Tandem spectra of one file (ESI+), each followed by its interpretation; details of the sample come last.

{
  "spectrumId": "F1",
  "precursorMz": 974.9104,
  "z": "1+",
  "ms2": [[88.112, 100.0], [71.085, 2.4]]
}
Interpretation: Tentative composition C62H120NO6+. Estimated probability 0.82. Eluted at 668 s. Collision energy 30.

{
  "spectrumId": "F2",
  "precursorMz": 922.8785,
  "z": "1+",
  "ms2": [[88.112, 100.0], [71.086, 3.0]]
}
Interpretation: Tentative composition C58H116NO6+. Estimated probability 0.83. Eluted at 668 s. Collision energy 30.

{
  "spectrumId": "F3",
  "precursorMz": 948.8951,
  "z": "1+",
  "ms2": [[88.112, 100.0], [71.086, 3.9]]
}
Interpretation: Tentative composition C60H118NO6+. Estimated probability 0.89. Eluted at 670 s. Collision energy 30.

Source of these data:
Species: Homo sapiens
Acquired on: Thermo Q Exactive HF hybrid Orbitrap
Method: reversed phase C18, positive mode
Mass range: lowmz
Time: 6 days
Genotype: HADHA knockout
Treatment: fatty acid supplementation
Material: iPSC-derived cardiomyocytes
Project: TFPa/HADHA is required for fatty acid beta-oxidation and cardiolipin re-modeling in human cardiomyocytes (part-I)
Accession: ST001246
